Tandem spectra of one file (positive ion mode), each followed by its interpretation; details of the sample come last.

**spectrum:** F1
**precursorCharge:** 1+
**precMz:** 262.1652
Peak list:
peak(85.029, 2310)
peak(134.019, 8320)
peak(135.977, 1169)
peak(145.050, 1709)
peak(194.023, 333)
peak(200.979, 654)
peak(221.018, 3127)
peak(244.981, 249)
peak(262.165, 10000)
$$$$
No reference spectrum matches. No formula scored well. Fragments with one fitting formula: 145.050 C6H9O4+, 85.029 C4H5O2+.

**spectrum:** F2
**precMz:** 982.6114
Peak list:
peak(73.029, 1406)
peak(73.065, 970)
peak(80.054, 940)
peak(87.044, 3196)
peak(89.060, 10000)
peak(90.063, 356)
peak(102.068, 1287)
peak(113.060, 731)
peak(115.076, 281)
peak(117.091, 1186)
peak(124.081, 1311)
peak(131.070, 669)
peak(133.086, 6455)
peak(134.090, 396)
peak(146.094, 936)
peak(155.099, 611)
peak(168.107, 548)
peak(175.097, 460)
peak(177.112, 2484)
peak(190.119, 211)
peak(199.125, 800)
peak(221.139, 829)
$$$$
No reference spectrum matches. No formula scored well. Fragments with one fitting formula: 133.086 C6H13O3+, 131.070 C6H11O3+, 117.091 C6H13O2+, 113.060 C6H9O2+, 89.060 C4H9O2+, 87.044 C4H7O2+, 73.065 C4H9O+, 73.029 C3H5O2+. Possible markers: 133.086 (polyethylene glycol unit), 89.060 (polyethylene glycol unit).

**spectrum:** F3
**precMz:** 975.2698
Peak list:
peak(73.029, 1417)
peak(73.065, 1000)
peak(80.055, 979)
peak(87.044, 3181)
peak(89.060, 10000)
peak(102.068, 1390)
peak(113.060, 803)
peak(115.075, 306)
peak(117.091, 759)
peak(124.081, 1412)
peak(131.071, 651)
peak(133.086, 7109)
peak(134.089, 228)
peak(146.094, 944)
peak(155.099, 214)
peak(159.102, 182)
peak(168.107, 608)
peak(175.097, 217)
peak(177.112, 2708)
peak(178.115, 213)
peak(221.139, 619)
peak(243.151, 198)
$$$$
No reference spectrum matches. No formula scored well. Fragments with one fitting formula: 133.086 C6H13O3+, 131.071 C6H11O3+, 117.091 C6H13O2+, 113.060 C6H9O2+, 89.060 C4H9O2+, 87.044 C4H7O2+, 73.065 C4H9O+, 73.029 C3H5O2+. Possible markers: 133.086 (polyethylene glycol unit), 89.060 (polyethylene glycol unit).

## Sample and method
Organism: Homo sapiens
Mass spectrometer: Thermo Q Exactive Orbitrap
Preparation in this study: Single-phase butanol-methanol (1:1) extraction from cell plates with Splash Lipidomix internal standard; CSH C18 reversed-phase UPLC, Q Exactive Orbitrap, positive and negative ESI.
This injection: strain: LNCaP AI; extract: butanol-methanol (1:1); method: positive polarity, reversed-phase C18; material: LNCaP AI cells; chromatography: Reversed phase; Acquity CSH C18 (100 x 2.1mm, 1.7um)
Project: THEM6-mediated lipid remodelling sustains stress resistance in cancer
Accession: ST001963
